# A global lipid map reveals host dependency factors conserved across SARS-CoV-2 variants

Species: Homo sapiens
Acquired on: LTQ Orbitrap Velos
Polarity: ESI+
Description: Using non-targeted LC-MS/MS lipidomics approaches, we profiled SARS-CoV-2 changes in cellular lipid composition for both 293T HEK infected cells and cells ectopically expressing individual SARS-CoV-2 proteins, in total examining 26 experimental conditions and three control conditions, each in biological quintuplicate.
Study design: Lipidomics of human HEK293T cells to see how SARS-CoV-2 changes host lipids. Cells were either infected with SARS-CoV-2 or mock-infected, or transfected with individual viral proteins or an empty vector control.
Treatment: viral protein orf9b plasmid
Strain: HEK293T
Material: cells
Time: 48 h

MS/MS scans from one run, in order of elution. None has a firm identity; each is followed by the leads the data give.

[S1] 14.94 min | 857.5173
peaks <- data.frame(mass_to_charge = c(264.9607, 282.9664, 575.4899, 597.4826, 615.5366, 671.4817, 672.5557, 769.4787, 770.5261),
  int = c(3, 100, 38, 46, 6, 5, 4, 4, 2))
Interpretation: Best ion formula, uncertain: C43H79NaO13P+. This scan alone may not settle the call.

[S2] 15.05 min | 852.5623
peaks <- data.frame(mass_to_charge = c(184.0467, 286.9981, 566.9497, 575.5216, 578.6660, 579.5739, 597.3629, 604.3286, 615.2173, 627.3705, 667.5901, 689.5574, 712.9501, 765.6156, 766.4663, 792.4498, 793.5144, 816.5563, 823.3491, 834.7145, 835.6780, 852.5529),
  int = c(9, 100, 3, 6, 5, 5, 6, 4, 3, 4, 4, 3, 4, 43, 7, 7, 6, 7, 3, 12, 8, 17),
  ann = c("C4H10NO7+", NA, NA, "C41H67O+", NA, "C38H75O3+", "C30H54NaO10+", NA, NA, NA, NA, NA, NA, NA, NA, NA, NA, NA, NA, NA, NA, "C48H79NNaO10+ (precursor)"))
Interpretation: Best ion formula, uncertain: C48H79NNaO10+. Another ion of the same compound would help confirm this.

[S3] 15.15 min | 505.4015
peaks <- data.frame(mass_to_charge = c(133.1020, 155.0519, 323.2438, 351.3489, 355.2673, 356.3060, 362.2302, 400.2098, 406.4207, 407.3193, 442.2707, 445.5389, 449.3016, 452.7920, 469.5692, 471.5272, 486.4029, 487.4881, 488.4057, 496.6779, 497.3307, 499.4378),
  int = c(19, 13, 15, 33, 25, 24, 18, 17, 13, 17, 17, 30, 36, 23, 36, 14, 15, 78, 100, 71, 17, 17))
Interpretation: Best ion formula, uncertain: C30H53N2O4+. This scan alone may not settle the call. Much of the strong signal is not assigned to this ion.

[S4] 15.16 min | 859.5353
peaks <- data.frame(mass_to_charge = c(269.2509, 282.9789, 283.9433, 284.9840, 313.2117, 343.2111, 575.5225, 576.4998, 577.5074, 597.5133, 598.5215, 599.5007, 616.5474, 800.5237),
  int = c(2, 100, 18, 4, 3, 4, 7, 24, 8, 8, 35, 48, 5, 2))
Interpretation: Best ion formula, uncertain: C45H80O13P+.

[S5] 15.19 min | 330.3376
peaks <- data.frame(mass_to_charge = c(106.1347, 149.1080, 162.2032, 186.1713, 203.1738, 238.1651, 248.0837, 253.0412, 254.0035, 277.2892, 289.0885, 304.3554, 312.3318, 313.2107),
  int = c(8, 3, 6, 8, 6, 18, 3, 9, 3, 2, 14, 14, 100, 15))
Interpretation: Best ion formula, uncertain: C20H44NO2+.

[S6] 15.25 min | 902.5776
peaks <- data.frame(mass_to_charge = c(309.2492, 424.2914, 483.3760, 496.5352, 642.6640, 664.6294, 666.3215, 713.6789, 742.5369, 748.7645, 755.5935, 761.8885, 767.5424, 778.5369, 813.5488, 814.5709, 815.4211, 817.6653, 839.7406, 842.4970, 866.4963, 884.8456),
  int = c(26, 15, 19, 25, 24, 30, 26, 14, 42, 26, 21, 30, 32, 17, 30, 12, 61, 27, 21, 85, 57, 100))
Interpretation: Best ion formula, uncertain: C47H85NO13P+.

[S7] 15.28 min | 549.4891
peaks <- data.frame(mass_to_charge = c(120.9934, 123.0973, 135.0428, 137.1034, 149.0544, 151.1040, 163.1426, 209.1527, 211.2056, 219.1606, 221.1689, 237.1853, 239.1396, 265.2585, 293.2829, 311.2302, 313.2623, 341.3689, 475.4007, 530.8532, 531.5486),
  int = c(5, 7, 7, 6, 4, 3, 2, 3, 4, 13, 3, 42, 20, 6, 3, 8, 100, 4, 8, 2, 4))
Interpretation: The ion is C35H65O4+. This scan alone may not settle the call. Much of the strong signal is not assigned to this ion.

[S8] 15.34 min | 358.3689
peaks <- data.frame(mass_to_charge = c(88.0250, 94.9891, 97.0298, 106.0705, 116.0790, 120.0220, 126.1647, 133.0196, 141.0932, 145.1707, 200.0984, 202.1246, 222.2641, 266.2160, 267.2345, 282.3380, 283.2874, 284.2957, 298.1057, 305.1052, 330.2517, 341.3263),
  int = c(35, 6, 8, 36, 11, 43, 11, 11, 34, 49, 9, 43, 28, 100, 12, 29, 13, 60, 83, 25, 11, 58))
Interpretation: Best ion formula, uncertain: C22H48NO2+.

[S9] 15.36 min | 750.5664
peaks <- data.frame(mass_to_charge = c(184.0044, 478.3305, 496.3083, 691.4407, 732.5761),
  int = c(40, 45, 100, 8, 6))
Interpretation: Best ion formula, uncertain: C40H81NO9P+. This scan alone may not settle the call.

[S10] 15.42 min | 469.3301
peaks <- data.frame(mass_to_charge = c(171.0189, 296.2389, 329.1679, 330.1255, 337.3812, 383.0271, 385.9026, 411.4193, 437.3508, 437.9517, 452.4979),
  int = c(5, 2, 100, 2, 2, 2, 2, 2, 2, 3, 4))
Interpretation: Best ion formula, uncertain: C28H46NaO4+. This scan alone may not settle the call. Much of the strong signal is not assigned to this ion.

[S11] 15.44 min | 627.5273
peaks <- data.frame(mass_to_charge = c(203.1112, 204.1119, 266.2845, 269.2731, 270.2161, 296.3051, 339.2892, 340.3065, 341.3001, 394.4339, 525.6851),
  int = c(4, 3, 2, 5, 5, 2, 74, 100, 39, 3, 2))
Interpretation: Best ion formula, uncertain: C41H69O4+. The selected precursor is its M+2 isotope peak.

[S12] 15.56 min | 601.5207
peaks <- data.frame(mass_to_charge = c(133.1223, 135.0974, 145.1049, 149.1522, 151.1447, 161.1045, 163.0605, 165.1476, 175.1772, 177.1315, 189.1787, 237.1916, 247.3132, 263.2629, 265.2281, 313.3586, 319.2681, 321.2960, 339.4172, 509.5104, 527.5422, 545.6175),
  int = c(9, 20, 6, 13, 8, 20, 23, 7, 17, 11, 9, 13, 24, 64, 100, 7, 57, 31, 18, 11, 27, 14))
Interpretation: Best ion formula, uncertain: C39H69O4+. This scan alone may not settle the call. Much of the strong signal is not assigned to this ion.

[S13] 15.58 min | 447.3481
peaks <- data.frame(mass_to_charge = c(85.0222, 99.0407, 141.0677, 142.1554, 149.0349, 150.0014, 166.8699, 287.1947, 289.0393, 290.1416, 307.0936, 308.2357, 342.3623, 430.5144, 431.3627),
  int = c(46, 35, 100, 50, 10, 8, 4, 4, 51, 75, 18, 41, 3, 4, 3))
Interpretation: Best ion formula, uncertain: C28H47O4+. This scan alone may not settle the call. Much of the strong signal is not assigned to this ion.

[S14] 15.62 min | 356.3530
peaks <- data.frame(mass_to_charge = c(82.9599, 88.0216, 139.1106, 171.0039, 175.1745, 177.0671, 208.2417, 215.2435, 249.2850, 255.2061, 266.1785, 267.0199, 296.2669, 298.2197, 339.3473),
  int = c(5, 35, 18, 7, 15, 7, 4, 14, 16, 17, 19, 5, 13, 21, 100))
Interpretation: Best ion formula, uncertain: C22H46NO2+.

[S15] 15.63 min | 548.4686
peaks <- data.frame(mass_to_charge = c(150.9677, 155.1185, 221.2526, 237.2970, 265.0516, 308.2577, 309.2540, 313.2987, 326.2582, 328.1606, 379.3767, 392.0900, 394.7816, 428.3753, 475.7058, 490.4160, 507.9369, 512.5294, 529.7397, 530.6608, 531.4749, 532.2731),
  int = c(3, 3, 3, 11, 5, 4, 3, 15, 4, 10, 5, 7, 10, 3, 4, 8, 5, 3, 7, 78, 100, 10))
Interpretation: Best ion formula, uncertain: C34H62NO4+. Much of the strong signal is not assigned to this ion.

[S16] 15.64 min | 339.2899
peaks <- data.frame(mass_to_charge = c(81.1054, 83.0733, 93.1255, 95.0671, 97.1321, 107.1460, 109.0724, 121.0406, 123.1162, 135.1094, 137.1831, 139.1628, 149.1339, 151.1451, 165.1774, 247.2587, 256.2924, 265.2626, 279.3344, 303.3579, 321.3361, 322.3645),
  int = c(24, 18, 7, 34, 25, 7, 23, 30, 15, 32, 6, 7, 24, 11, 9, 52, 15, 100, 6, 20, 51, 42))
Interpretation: The ion is C21H39O3+. This scan alone may not settle the call. Much of the strong signal is not assigned to this ion.

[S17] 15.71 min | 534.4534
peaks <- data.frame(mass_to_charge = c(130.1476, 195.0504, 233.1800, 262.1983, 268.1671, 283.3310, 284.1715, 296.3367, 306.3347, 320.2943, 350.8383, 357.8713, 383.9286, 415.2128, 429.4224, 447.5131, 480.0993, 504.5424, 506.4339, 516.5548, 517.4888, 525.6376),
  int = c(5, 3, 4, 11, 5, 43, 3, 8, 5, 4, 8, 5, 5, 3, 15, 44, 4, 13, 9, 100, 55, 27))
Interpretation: Best ion formula, uncertain: C33H60NO4+. This scan alone may not settle the call. Much of the strong signal is not assigned to this ion.

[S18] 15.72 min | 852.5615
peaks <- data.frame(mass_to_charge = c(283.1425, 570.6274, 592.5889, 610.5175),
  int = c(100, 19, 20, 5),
  ann = c("C14H21NO5+•", NA, NA, "C33H73NO6P+"))
Interpretation: Best ion formula, uncertain: C43H83NO13P+. This scan alone may not settle the call.

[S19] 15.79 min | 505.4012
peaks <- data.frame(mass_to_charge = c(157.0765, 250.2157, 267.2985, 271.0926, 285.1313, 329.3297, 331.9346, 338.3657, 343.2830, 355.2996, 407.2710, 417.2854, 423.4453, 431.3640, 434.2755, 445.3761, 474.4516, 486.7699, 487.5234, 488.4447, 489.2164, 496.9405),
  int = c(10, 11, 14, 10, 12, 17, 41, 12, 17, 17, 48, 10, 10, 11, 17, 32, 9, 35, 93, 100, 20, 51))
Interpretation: Best ion formula, uncertain: C30H53N2O4+. This scan alone may not settle the call. Much of the strong signal is not assigned to this ion.

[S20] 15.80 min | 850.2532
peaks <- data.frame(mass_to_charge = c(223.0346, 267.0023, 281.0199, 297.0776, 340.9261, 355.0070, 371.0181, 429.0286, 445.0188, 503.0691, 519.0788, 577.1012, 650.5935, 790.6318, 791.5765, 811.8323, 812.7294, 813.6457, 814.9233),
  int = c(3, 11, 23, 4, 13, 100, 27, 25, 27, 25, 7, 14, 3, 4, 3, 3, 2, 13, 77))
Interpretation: Reads as siloxane background ion. This scan alone may not settle the call.

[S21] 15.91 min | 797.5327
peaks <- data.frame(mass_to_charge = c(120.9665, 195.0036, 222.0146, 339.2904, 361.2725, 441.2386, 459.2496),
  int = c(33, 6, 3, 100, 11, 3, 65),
  ann = c(NA, "C3H9NaO6P+", NA, "C21H39O3+", "C21H38NaO3+", NA, "C21H41NaO7P+"))
Interpretation: Best ion formula, uncertain: C42H79NaO10P+.

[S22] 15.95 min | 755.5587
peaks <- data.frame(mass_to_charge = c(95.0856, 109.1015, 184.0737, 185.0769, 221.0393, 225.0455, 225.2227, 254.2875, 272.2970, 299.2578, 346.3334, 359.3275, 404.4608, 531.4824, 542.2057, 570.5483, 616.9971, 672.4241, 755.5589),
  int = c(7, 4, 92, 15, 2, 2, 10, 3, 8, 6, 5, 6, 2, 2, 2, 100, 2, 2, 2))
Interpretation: Low-mass fragments fit 95.0856 C7H11+. Formula candidates: C45H75N2O7+, score 0.21. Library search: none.
